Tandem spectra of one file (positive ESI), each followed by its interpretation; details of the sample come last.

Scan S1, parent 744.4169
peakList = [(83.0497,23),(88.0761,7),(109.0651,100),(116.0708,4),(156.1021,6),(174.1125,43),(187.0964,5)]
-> Tentatively Leucomycin A9, COC1C(O)CC(=O)OC(C)CC=CC=CC(O)C(C)CC(CC=O)C1OC1OC(C)C(OC2CC(C)(O)C(OC(C)=O)C(C)O2)C(N(C)C)C1O (C37H61NO14, [M+H]+). Likely class: Organooxygen compounds. RT 5.0 min.
Candidates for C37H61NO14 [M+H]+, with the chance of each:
  0.69 Leucomycin A9, COC1C(O)CC(=O)OC(C)CC=CC=CC(O)C(C)CC(CC=O)C1OC1OC(C)C(OC2CC(C)(O)C(OC(C)=O)C(C)O2)C(N(C)C)C1O
  0.04 COC1C(OC(C)=O)CC(=O)OC(C)CC=CC=CC(O)C(C)CC(CC=O)C1OC1OC(C)C(OC2CC(C)(O)C(O)C(C)O2)C(N(C)C)C1O
  0.27 something else
Annotated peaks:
  83.0497: C5H7O+
  88.0761: C4H10NO+
  109.0651: C7H9O+
  116.0708: C5H10NO2+
  156.1021: C8H14NO2+
  174.1125: C8H16NO3+
  187.0964: C9H15O4+

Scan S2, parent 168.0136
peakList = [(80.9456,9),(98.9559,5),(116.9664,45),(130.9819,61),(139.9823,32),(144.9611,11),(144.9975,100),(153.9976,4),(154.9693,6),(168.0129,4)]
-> Reads as inorganic or metal-containing ion. RT 4.9 min.

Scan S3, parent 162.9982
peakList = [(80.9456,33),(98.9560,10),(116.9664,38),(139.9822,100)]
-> Reads as inorganic or metal-containing ion. RT 4.8 min.

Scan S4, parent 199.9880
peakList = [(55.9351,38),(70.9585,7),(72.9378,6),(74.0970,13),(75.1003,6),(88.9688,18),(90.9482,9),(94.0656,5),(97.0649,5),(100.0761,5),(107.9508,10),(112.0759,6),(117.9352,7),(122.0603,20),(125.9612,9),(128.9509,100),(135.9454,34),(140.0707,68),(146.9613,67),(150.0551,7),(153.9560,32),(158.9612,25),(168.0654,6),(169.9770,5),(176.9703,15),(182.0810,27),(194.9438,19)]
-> Reads as inorganic or metal-containing ion. RT 4.9 min.

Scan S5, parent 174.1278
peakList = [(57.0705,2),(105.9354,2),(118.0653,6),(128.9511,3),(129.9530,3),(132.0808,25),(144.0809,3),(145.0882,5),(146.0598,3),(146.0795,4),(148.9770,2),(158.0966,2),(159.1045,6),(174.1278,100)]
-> Likely 2,2,4-Trimethyl-1,2-dihydroquinoline, CC1=CC(C)(C)Nc2ccccc21 (C12H15N, [M+H]+). Likely class: Quinolines and derivatives. RT 4.9 min.
Candidates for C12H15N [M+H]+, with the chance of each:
  0.89 2,2,4-Trimethyl-1,2-dihydroquinoline, CC1=CC(C)(C)Nc2ccccc21
  0.11 something else
Annotated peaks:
  57.0705: C4H9+
  118.0653: C8H8N+ (C4H8 lost)
  132.0808: C9H10N+ (C3H6 lost)
  144.0809: C10H10N+ (C2H6 lost)
  145.0882: C10H11N+•
  158.0966: C11H12N+ (CH4 lost)
  159.1045: C11H13N+•
  174.1278: C12H16N+ precursor

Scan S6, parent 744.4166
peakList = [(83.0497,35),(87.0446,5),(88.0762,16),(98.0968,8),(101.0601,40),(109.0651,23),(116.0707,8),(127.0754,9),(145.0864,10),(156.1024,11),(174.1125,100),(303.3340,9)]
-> Tentatively COC1C(OC(C)=O)CC(=O)OC(C)CC=CC=CC(O)C(C)CC(CC=O)C1OC1OC(C)C(OC2CC(C)(O)C(O)C(C)O2)C(N(C)C)C1O or a related isomer (C37H61NO14, [M+H]+). Likely class: Organooxygen compounds. RT 4.9 min.
Candidates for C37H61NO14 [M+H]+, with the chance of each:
  0.35 COC1C(OC(C)=O)CC(=O)OC(C)CC=CC=CC(O)C(C)CC(CC=O)C1OC1OC(C)C(OC2CC(C)(O)C(O)C(C)O2)C(N(C)C)C1O
  0.17 COC1C(O)CC(=O)OC(C)CC=CC=CC(OC(C)=O)C(C)CC(CC=O)C1OC1OC(C)C(OC2CC(C)(O)C(O)C(C)O2)C(N(C)C)C1O
  0.48 something else
Annotated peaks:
  83.0497: C5H7O+
  87.0446: C4H7O2+
  88.0762: C4H10NO+
  98.0968: C6H12N+
  101.0601: C5H9O2+
  109.0651: C7H9O+
  116.0707: C5H10NO2+
  127.0754: C7H11O2+
  145.0864: C7H13O3+
  156.1024: C8H14NO2+
  174.1125: C8H16NO3+

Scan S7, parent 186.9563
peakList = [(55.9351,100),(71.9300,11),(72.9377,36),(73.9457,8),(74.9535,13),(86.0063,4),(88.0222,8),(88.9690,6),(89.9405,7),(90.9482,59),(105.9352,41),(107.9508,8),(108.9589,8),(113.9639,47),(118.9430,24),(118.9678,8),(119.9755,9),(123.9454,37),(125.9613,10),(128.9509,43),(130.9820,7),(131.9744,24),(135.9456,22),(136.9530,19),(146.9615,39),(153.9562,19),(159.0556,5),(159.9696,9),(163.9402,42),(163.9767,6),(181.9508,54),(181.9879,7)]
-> Reads as inorganic or metal-containing ion. RT 5.0 min.

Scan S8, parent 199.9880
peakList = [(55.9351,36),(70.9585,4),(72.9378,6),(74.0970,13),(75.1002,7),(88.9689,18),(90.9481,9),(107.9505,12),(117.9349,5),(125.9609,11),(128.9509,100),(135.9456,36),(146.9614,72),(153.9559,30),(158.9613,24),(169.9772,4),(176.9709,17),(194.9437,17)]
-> Reads as inorganic or metal-containing ion. RT 4.8 min.

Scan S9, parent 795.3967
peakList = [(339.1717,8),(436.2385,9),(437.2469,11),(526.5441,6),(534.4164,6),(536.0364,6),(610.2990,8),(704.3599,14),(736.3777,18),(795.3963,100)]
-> Best ion formula, uncertain: C45H55N4O9+. RT 5.0 min.
Candidates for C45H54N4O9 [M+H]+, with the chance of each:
  0.30 CCC12C=CCN3CCC4(c5cc(C6(C(=O)OC)CC7C=C(C(C)O)CN(Cc8c6[nH]c6ccccc86)C7)c(OC)cc5N(C)C4C(O)(C(=O)OC)C1OC(C)=O)C32
  0.06 CCC1(O)CC2CC(C(=O)OC)(c3cc4c(cc3OC)NC3C(O)(C(=O)OC)C(OC(C)=O)C5(CC)C=CCN6CCC43C65)C3=Nc4ccccc4C34CCN(C1)C24
  0.64 something else
Annotated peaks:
  339.1717: C20H23N2O3+
  436.2385: C29H30N3O+
  610.2990: C32H42N4O8+•
  704.3599: C44H50NO7+ (CH5N3O2 lost)
  795.3963: C45H55N4O9+ precursor

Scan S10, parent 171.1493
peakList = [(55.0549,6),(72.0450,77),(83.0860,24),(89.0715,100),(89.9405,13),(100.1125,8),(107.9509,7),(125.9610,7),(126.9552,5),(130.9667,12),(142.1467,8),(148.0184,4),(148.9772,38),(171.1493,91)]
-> Ion C9H19N2O+, likely [M+H]+ of C9H18N2O; structure open. RT 5.0 min.
Candidates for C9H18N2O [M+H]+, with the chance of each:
  0.49 3-Cyclohexyl-1,1-dimethylurea, CN(C)C(=O)NC1CCCCC1
  0.51 something else
Annotated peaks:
  55.0549: C4H7+
  72.0450: C3H6NO+ (C6H13N lost)
  83.0860: C6H11+ (C3H8N2O lost)
  89.0715: C3H9N2O+ (C6H10 lost)
  100.1125: C6H14N+ (C3H5NO lost)
  171.1493: C9H19N2O+ precursor

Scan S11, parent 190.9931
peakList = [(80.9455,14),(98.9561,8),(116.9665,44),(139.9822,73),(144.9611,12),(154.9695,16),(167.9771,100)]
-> Reads as inorganic or metal-containing ion. RT 4.9 min.

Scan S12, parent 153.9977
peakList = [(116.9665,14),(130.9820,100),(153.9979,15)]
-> Reads as inorganic or metal-containing ion. RT 4.8 min.

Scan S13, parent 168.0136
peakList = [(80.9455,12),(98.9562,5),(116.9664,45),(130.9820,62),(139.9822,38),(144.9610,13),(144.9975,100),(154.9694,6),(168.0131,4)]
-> Reads as inorganic or metal-containing ion. RT 4.8 min.

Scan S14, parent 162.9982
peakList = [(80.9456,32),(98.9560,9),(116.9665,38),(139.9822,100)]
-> Reads as inorganic or metal-containing ion. RT 4.9 min.

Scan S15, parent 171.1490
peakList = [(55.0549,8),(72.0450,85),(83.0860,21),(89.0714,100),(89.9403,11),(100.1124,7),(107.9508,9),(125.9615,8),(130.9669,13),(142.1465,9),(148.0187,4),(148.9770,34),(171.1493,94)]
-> Ion C9H19N2O+, likely [M+H]+ of C9H18N2O; structure open. RT 4.8 min.
Candidates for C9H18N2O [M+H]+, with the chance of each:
  0.49 3-Cyclohexyl-1,1-dimethylurea, CN(C)C(=O)NC1CCCCC1
  0.51 something else
Annotated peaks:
  55.0549: C4H7+
  72.0450: C3H6NO+ (C6H13N lost)
  83.0860: C6H11+ (C3H8N2O lost)
  89.0714: C3H9N2O+ (C6H10 lost)
  100.1124: C6H14N+ (C3H5NO lost)
  171.1493: C9H19N2O+ precursor

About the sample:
Acquired on: Q Exactive HF
Preparation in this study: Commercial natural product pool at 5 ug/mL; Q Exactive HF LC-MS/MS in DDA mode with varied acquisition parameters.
This injection: dose: 5 ug/mL; method: DDA, Top 15; material: commercial natural products pool
Title: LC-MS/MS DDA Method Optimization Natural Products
Tags: Natural compounds, Parameters, DDA
